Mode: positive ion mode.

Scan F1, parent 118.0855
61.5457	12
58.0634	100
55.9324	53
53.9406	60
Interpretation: Best ion formula, uncertain: C5H12NO2+. Much of the strong signal is not assigned to this ion. Eluted at 0.2 min.

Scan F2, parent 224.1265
92.0571	41
91.0543	60 C7H7+ loss of C5H11NO3
77.0390	100 C6H5+ loss of C6H13NO3
60.9837	16
58.0628	14
55.9344	7
55.0521	11
54.0402	13
51.0235	60 C4H3+ loss of C8H15NO3
Interpretation: Composition C12H18NO3+; not identified further. This scan alone may not settle the call. Confidence 0.98. Eluted at 0.2 min.

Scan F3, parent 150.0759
93.0086	5
80.0244	4 C3H2N3+ loss of C3H6N2
77.0365	9
67.0287	12 C3H3N2+ loss of C3H5N3
67.0029	10
66.0202	36
65.0133	100 C3HN2+ loss of C3H7N3
56.9651	10
55.0292	24 C2H3N2+ loss of C4H5N3
53.0128	59 C2HN2+ loss of C4H7N3
52.0289	12
50.0151	6
Interpretation: Best ion formula, uncertain: C6H8N5+. This scan alone may not settle the call. Confidence 0.72. Eluted at 0.3 min.

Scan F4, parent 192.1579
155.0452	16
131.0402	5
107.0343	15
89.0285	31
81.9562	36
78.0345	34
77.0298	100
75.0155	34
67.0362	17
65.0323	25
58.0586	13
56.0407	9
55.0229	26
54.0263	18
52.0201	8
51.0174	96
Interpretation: Best ion formula, uncertain: C9H22NO3+. This scan alone may not settle the call. Much of the strong signal is not assigned to this ion. Eluted at 0.4 min.

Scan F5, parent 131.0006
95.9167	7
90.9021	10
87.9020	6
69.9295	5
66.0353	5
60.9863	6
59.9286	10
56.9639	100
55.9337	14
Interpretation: Reads as inorganic or metal-containing ion. Confidence 0.80. Eluted at 0.4 min.

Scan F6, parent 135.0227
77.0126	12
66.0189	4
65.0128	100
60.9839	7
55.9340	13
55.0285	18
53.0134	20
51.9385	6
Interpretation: Small ions: 55.0285 C2H3N2+. No formula scored well. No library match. Eluted at 0.5 min.

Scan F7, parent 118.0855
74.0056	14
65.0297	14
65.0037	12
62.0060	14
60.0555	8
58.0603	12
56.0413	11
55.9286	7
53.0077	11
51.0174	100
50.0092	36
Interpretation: Composition C5H12NO2+; not identified further. This scan alone may not settle the call. Much of the strong signal is not assigned to this ion. Eluted at 0.5 min.

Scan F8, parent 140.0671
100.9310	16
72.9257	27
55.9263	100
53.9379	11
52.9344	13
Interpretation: Best ion formula, uncertain: C5H11NNaO2+. Another ion of the same compound would help confirm this. Much of the strong signal is not assigned to this ion. Eluted at 0.5 min.

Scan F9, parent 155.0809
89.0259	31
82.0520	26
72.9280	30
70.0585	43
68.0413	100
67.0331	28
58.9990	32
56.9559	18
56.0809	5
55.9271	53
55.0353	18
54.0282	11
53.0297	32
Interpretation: Best ion formula, uncertain: C7H11N2O2+. This scan alone may not settle the call. Much of the strong signal is not assigned to this ion. Eluted at 0.5 min.

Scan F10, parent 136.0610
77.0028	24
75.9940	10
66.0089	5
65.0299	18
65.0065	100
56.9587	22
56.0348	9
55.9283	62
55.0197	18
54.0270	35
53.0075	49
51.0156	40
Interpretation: Composition C5H6N5+; not identified further. Much of the strong signal is not assigned to this ion. Eluted at 0.5 min.

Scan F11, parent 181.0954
84.0391	11
81.9362	12
80.9718	16
80.9446	7
70.0646	100 C4H8N+ loss of C5H5NO2
68.0486	40 C4H6N+ loss of C5H7NO2
65.0347	5
60.9862	11
56.0481	15 C3H6N+ loss of C6H7NO2
55.0279	6 C2H3N2+ loss of C7H10O2
54.0391	11
52.0292	14
51.0201	9
50.0138	15
Interpretation: Composition C9H13N2O2+; not identified further. This scan alone may not settle the call. Confidence 0.97. Eluted at 0.6 min.

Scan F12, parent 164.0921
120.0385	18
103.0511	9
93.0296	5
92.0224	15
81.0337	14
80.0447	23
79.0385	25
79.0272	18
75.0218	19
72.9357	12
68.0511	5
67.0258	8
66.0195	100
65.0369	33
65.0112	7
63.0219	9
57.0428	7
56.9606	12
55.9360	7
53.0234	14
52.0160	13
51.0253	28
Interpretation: Composition C7H10N5+; not identified further. This scan alone may not settle the call. Much of the strong signal is not assigned to this ion. Eluted at 0.6 min.

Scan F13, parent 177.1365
130.0616	7
120.0813	8 C8H10N+ loss of C3H7N
118.0611	24
117.0524	7
105.0712	4 C8H9+ loss of C3H8N2
94.0646	18 C6H8N+ loss of C5H9N
93.0529	6
92.0486	22 C6H6N+ loss of C5H11N
90.0445	19
89.0353	20
84.0820	10 C5H10N+ loss of C6H7N
80.0483	100 C5H6N+ loss of C6H11N
79.0537	17 C6H7+ loss of C5H10N2
78.0374	16
77.0383	41 C6H5+ loss of C5H12N2
76.0212	15
72.9346	37
71.9272	14
68.0368	15
67.0398	40
66.0455	4
65.0376	44 C5H5+ loss of C6H12N2
63.0230	14 C5H3+ loss of C6H14N2
62.0158	6
54.0458	37
53.0392	72 C4H5+ loss of C7H12N2
51.0214	25 C4H3+ loss of C7H14N2
Interpretation: C11H17N2+; most likely C11H16N2 as [M+H]+. No structure assigned. This scan alone may not settle the call. Confidence 0.84. Eluted at 0.7 min.

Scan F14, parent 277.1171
169.0594	9 C7H9N2O3+ loss of C7H8O
153.0579	11
120.9603	6
112.0422	6
107.0513	29
105.0546	8 C4H9O3+ loss of C10H8N2O
104.9669	4
102.9785	5
92.0584	10
91.0540	100 C7H7+ loss of C7H10N2O4
90.8979	9
86.0593	14 C4H8NO+ loss of C10H9NO3
79.0564	10
78.0397	6
77.0382	61 C6H5+
72.9337	6
70.0568	7
69.0551	18
68.0481	72 C4H6N+
58.0691	7
56.9615	8
55.0156	7
53.0381	4 C4H5+
51.0243	9 C4H3+
Interpretation: [M+H]+ of C14H16N2O4; a weak lead is cyclo(3-Hydroxy-Pro-Tyr), O=C1NC(Cc2ccc(O)cc2)C(=O)N2CC(O)CC12 or something close to it. Class: Carboxylic acids and derivatives. Confidence 0.59. Eluted at 0.7 min.
Ranked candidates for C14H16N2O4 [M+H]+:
- cyclo(3-Hydroxy-Pro-Tyr), O=C1NC(Cc2ccc(O)cc2)C(=O)N2CC(O)CC12 (0.59)
- none of these (0.41)

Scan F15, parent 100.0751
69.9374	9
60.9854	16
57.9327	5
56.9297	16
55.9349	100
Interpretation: Best ion formula, uncertain: C5H10NO+. Much of the strong signal is not assigned to this ion. Eluted at 0.7 min.

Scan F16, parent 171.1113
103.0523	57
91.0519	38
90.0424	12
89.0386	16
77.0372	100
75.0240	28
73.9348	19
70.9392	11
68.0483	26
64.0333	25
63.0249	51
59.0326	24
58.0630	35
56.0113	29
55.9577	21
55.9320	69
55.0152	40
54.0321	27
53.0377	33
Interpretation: Best ion formula, uncertain: C8H15N2O2+. This scan alone may not settle the call. Much of the strong signal is not assigned to this ion. Eluted at 0.9 min.

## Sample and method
Sample origin: Antarctic bacteria
Acquired on: Agilent QTOF
Sample metadata: medium: CGA
Project: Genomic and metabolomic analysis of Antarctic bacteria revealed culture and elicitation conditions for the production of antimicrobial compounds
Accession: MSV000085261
